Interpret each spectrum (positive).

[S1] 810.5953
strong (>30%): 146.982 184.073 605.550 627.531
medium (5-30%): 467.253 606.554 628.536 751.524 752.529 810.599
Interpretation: Tentative composition C44H86NNaO8P+. This scan alone may not settle the call. Elutes at 22.0 min.
Fragment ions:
- 146.982 C2H5NaO4P+
- 467.253 C23H41NaO6P+
- 605.550 C39H73O4+
- 751.524 C41H77NaO8P+ (loss of C3H9N)
- 810.599 C44H86NNaO8P+ precursor

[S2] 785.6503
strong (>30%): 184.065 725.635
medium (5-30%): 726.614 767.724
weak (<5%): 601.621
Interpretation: Ion C45H90N2O6P+, likely [M+H]+ of C45H89N2O6P; structure open. This scan alone may not settle the call. Elutes at 22.0 min.
Fragment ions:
- 726.614 C43H85NO5P+ (loss of C2H5NO)

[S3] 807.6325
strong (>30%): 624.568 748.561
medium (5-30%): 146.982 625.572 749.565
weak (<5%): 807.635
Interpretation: Tentatively the lipid SM 40:2;O2 (C45H89N2O6P, [M+Na]+). Elutes at 22.3 min.
Fragment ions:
- 146.982 C2H5NaO4P+
- 748.561 C42H80NNaO6P+ (loss of C3H9N)
- 807.635 C45H89N2NaO6P+ precursor

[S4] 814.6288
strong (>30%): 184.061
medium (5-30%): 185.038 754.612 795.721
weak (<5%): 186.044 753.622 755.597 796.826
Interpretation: Ion C46H89NO8P+, likely [M+H]+ of C46H88NO8P; structure open. This scan alone may not settle the call. Elutes at 22.2 min.
Fragment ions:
- 184.061 C8H10NO4+
- 754.612 C44H85NO6P+ (loss of C2H4O2)

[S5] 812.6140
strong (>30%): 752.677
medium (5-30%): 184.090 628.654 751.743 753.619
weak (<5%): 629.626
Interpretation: Tentative composition C46H87NO8P+. This scan alone may not settle the call. Much of the strong signal is not assigned to this ion. Elutes at 22.0 min.

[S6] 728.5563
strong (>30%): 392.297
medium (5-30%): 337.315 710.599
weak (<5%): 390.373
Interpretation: Ion formula C41H79NO7P+; adduct and structure open. This scan alone may not settle the call. Elutes at 22.1 min.

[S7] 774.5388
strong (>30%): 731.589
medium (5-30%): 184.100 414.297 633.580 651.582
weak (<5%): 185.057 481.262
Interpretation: Tentative composition C43H78NNaO7P+. This scan alone may not settle the call. Much of the strong signal is not assigned to this ion. Elutes at 21.9 min.

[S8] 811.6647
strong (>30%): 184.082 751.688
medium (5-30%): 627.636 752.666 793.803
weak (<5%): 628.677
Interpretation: Tentative composition C47H92N2O6P+. This scan alone may not settle the call. Elutes at 22.2 min.

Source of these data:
MS platform: LTQ Velos ETD
Study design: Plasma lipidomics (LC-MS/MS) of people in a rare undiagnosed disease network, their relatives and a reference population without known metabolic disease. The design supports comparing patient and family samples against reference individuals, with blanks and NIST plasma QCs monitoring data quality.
Method: LC-MS/MS lipidomics positive mode
Run type: pooled QC
Title: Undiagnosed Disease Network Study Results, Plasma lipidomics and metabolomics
